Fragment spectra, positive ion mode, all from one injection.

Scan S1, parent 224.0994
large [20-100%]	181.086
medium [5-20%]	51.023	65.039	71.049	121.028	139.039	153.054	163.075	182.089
Ion C12H15O4+, likely [M+H]+ of C12H14O4; structure open. What was isolated is the M+1 isotope of that ion. (p = 0.75). It comes off at 542 s.

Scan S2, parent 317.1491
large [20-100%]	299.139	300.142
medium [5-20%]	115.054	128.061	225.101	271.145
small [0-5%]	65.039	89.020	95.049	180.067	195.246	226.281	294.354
Best ion formula, uncertain: C17H21N2O4+. (p = 0.53). It comes off at 493 s.
Peaks:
  65.039 C5H5+
  95.049 C6H7O+
  115.054 C9H7+
  271.145 C16H19N2O2+
  299.139 C17H19N2O3+

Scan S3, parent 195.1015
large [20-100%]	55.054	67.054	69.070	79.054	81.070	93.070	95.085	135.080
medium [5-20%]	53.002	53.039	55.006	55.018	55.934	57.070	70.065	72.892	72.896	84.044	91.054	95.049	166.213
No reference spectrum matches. Formula: undetermined. Precursor loses C2H4O2 to 135.080. By mass alone: 135.080 C9H11O+, 95.085 C7H11+, 95.049 C6H7O+, 93.070 C7H9+, 91.054 C7H7+, 81.070 C6H9+, 79.054 C6H7+, 70.065 C4H8N+, 69.070 C5H9+, 67.054 C5H7+, 57.070 C4H9+, 55.054 C4H7+, 55.018 C3H3O+, 53.039 C4H5+. Possible markers: 91.054 (benzyl or tropylium), 70.065 (proline immonium). It comes off at 502 s.

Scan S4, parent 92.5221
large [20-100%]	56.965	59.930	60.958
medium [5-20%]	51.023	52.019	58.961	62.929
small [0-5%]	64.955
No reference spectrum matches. Formula: undetermined. It comes off at 302 s.

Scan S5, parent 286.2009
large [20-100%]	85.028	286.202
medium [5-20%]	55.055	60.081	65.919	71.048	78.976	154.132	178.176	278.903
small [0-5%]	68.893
Composition C15H28NO4+; not identified further. A better scan would help confirm this. (p = 0.97). It comes off at 479 s.
Peaks:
  55.055 C4H7+
  60.081 C3H10N+
  85.028 C4H5O2+
  286.202 precursor

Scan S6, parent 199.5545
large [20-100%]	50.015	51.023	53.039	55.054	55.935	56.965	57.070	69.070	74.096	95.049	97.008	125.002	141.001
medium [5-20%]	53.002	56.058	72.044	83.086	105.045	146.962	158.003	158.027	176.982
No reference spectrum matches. Formula: undetermined. It comes off at 404 s.

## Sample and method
Source: Homo sapiens
MS platform: Q Exactive
Study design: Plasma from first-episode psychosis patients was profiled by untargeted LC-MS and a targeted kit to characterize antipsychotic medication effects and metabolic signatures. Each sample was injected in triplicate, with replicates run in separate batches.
Material: plasma
Clinical group: first episode psychosis
Dataset: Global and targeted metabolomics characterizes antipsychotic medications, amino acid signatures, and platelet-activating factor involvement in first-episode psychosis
